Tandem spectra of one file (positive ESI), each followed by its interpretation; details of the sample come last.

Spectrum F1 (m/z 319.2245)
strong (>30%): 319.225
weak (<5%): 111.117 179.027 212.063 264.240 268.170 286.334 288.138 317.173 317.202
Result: Best ion formula, uncertain: C18H32NaO3+. This ion alone may not settle the call. Retention time: 394 s.

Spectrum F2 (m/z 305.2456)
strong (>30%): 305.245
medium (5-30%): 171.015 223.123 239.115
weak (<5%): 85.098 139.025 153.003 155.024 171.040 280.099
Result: Ion formula C18H34NaO2+; adduct and structure open. This ion alone may not settle the call. Retention time: 395 s.

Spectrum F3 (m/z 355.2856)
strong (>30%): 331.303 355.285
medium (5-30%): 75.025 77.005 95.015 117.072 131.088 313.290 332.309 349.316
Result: Ion formula C21H39O4+; adduct and structure open. A better scan would help confirm this. Some main peaks are unassigned, so the spectrum may be mixed. Retention time: 400 s.

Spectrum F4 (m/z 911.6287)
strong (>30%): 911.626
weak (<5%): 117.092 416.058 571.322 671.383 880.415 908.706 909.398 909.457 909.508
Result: Ion formula C45H92NaO16+; adduct and structure open. This ion alone may not settle the call. Retention time: 372 s.

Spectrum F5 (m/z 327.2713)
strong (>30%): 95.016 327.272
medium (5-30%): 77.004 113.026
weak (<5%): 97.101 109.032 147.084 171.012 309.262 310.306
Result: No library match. Formula: undetermined. Fragments with one fitting formula: 97.101 C7H13+. Retention time: 381 s.

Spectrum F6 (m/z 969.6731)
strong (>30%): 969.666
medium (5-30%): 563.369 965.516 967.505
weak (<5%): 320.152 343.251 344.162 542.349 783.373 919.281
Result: Ion formula C48H98NaO17+; adduct and structure open. This ion alone may not settle the call. Retention time: 384 s.

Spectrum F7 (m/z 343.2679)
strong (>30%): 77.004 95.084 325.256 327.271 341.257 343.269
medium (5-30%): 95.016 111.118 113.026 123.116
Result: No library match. Formula: undetermined. Precursor loses H2O to 325.256. Fragments with one fitting formula: 111.118 C8H15+. Retention time: 375 s.

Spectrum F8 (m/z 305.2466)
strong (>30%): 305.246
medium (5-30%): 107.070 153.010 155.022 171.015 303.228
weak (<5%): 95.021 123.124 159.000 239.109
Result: Best ion formula, uncertain: C18H34NaO2+. This ion alone may not settle the call. Retention time: 396 s.

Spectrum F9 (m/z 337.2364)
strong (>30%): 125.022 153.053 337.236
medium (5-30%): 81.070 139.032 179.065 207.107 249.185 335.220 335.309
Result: Best ion formula, uncertain: C20H33O4+. A better scan would help confirm this. Retention time: 375 s.

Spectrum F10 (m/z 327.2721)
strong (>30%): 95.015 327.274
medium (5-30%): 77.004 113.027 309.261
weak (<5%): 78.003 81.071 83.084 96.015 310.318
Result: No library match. Formula: undetermined. Precursor loses H2O to 309.261. Fragments with one fitting formula: 83.084 C6H11+, 81.071 C6H9+. Retention time: 378 s.

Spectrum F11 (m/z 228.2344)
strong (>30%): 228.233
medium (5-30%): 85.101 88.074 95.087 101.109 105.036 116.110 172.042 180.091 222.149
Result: Best ion formula, uncertain: C14H30NO+. A better scan would help confirm this. Retention time: 374 s.

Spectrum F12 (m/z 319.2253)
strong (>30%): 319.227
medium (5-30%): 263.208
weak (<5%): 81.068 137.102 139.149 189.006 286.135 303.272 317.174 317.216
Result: Best ion formula, uncertain: C20H31O3+. A better scan would help confirm this. Retention time: 373 s.

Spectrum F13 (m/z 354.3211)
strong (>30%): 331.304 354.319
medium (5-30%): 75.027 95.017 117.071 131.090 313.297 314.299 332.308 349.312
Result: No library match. Formula: undetermined. Retention time: 359 s.

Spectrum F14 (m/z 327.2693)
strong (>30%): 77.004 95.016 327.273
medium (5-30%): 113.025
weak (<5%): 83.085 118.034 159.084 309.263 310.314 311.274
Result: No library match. Formula: undetermined. Fragments with one fitting formula: 83.085 C6H11+. Retention time: 361 s.

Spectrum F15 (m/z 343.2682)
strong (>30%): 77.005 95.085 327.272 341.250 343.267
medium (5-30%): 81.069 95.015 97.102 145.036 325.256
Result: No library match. Formula: undetermined. Precursor loses H2O to 325.256. Fragments with one fitting formula: 97.102 C7H13+, 95.085 C7H11+. Retention time: 377 s.

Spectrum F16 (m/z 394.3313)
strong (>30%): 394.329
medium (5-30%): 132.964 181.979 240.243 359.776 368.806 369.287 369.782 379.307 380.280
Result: Ion formula C24H44NO3+; adduct and structure open. A better scan would help confirm this. Retention time: 365 s.

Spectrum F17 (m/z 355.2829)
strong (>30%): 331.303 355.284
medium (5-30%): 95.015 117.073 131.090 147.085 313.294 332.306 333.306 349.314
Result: Ion formula C21H39O4+; adduct and structure open. A better scan would help confirm this. Retention time: 399 s.

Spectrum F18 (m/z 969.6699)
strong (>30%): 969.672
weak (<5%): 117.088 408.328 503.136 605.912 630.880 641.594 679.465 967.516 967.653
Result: Ion formula C48H98NaO17+; adduct and structure open. This ion alone may not settle the call. Retention time: 385 s.

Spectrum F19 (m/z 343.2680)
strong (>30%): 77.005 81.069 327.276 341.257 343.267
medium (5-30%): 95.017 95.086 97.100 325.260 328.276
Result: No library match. Candidate ion formulas, none certain: C17H35N4O3+, score 0.46. Fragments with one fitting formula: 97.100 C7H13+, 95.086 C7H11+. Retention time: 375 s.

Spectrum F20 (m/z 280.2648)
strong (>30%): 245.228 [C18H29+ (loss of H2O + NH3)] 263.240 280.264 [precursor]
medium (5-30%): 81.070 [C6H9+ (loss of C12H25NO)] 83.086 [C6H11+ (loss of C12H23NO)] 95.085 [C7H11+ (loss of C11H23NO)] 97.100 [C7H13+ (loss of C11H21NO)] 109.101 [C8H13+ (loss of C10H21NO)] 142.124 [C8H16NO+ (loss of C10H18)] 264.244
Result: Best ion formula, uncertain: C18H34NO+. Retention time: 399 s.

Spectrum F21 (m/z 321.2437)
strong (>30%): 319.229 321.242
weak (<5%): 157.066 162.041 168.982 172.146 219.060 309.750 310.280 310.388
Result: Ion formula C20H33O3+; adduct and structure open. A better scan would help confirm this. Retention time: 362 s.

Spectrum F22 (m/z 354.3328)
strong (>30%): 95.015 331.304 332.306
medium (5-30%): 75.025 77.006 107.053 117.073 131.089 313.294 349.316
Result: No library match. Formula: undetermined. Retention time: 374 s.

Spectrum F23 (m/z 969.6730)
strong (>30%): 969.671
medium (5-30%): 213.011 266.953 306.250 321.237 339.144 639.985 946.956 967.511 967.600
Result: Ion formula C48H98NaO17+; adduct and structure open. This ion alone may not settle the call. Retention time: 383 s.

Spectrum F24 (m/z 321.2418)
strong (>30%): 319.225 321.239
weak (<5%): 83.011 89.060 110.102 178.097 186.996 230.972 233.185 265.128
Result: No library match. Candidate ion formulas, none certain: C20H33O3+, score 0.35. Retention time: 381 s.

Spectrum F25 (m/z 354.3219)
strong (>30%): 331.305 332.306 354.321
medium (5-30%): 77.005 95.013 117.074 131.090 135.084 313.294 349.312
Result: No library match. Formula: undetermined. Fragments with one fitting formula: 95.013 C5H3O2+. Retention time: 385 s.

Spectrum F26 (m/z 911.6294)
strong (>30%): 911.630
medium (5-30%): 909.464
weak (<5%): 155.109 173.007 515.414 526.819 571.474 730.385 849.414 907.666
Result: Best ion formula, uncertain: C45H92NaO16+. This ion alone may not settle the call. Retention time: 370 s.

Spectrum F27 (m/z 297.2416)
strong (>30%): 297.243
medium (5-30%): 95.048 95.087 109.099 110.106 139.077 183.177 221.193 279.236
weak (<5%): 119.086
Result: Best ion formula, uncertain: C18H33O3+. Retention time: 392 s.

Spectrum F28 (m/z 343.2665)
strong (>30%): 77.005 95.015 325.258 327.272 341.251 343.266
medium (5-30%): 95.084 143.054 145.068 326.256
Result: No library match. Candidate ion formulas, none certain: C20H39O2S+, score 0.15. Precursor loses H2O to 325.258. Retention time: 363 s.

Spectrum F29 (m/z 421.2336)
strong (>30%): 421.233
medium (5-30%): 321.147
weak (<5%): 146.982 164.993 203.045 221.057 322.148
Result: Ion formula C18H39NaO7P+; adduct and structure open. Retention time: 358 s.

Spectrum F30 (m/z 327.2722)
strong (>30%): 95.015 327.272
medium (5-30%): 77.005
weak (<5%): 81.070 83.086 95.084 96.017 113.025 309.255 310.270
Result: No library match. Formula: undetermined. Fragments with one fitting formula: 83.086 C6H11+, 81.070 C6H9+. Retention time: 379 s.

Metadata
Acquired on: impact
Study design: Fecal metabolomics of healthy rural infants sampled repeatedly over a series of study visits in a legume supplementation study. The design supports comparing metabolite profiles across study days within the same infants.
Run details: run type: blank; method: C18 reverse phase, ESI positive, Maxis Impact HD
Dataset: Malawi Legume Study
Repository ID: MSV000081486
